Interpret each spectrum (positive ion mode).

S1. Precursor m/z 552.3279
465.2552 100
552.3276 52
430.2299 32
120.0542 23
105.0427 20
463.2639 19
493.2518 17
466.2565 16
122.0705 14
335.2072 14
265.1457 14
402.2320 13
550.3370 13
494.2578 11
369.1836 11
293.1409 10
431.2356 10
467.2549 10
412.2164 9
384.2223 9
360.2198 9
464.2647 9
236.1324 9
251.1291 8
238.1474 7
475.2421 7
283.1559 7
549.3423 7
Mass differences fit C3H9N to 493.2518. Low-mass fragments fit 122.0705 C6H8N3+. RT = 4.3 min

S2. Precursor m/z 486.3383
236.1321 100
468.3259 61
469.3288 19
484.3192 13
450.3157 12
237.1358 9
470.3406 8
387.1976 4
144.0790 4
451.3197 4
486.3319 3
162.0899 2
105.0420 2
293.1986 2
Mass differences fit H2O to 468.3259, 2 H2O to 450.3157. RT = 4.0 min

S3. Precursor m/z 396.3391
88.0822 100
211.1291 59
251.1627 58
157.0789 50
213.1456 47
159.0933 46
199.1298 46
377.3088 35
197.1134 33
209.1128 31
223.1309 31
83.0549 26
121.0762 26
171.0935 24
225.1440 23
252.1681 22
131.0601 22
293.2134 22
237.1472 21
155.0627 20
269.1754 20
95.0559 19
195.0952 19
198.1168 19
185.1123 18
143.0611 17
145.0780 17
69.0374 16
Low-mass fragments fit 131.0601 C8H7N2+, 121.0762 C7H9N2+. RT = 5.9 min

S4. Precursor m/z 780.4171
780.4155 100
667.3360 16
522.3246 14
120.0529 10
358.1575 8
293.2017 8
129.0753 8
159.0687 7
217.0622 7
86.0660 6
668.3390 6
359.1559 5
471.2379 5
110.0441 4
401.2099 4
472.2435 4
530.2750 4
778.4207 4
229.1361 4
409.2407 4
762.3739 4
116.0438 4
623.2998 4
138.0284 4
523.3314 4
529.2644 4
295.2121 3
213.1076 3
Unassigned. RT = 3.6 min

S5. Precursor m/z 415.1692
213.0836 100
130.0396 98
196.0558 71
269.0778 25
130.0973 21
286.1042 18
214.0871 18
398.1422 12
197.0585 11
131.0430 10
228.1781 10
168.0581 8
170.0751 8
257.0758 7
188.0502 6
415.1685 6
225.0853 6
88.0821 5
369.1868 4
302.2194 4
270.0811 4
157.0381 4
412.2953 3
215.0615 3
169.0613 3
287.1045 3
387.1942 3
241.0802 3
Mass differences fit NH3 to 398.1422. Low-mass fragments fit 130.0973 C5H12N3O+, 130.0396 C7H4N3+. RT = 3.8 min

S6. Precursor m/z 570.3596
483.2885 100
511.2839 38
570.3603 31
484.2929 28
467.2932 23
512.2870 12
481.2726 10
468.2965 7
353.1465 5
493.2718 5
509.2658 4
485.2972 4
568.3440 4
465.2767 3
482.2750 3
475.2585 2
Mass differences fit C3H9N to 511.2839. Formula candidates: C30H53NO7P+ 0.12. RT = 3.5 min

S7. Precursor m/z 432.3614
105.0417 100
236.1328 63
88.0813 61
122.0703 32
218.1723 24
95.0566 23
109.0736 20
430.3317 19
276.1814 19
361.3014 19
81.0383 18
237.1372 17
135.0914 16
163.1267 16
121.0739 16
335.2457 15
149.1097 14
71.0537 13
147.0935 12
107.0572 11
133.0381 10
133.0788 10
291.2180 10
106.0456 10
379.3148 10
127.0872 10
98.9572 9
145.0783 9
Low-mass fragments fit 135.0914 C8H11N2+, 127.0872 C6H11N2O+. RT = 4.5 min

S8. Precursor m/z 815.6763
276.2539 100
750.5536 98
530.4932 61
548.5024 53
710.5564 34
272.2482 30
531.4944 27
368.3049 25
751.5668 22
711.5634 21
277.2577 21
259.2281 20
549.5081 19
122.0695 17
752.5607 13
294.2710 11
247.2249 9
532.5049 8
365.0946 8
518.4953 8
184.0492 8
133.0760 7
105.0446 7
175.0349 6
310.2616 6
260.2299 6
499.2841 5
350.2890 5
Low-mass fragments fit 133.0760 C8H9N2+, 105.0446 C6H5N2+. RT = 7.1 min

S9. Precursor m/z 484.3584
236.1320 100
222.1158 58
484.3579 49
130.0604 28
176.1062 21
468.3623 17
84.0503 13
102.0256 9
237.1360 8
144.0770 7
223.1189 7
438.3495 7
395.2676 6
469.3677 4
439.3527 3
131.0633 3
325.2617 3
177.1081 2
Formula candidates: C26H50N3O3S+ 0.16. RT = 5.2 min

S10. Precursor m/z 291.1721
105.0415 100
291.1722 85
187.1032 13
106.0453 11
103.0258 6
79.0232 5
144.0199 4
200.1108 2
Formula candidates: C16H23N2O3+ 0.09. RT = 3.7 min

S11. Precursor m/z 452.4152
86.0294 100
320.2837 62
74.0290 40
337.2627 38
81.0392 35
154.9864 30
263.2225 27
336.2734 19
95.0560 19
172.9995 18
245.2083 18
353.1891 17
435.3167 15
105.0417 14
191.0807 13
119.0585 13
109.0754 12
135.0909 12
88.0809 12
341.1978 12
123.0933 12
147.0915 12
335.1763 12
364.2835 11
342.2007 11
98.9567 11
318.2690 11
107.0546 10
Low-mass fragments fit 147.0915 C9H11N2+, 135.0909 C8H11N2+, 109.0754 C6H9N2+. RT = 5.3 min

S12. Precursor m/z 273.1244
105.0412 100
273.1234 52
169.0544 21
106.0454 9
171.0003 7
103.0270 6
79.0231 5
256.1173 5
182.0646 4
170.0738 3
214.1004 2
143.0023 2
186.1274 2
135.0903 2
Ion formula probably C15H17N2O3+. RT = 3.5 min.
Structure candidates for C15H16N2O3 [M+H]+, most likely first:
2-[1-(3,4,5-trimethoxyphenyl)propylidene]propanedinitrile, CCC(=C(C#N)C#N)c1cc(OC)c(OC)c(OC)c1: 0.10
other: 0.90

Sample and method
Species named by the depositors: Several mushrooms species
Mass spectrometer: impact HD
Sample: setting: wild collected, mushroom festival, rural; extract: methanol; material: mushroom fruiting body tissue
Title: Mount Pisgah Mushrooms 2019 Samples
MassIVE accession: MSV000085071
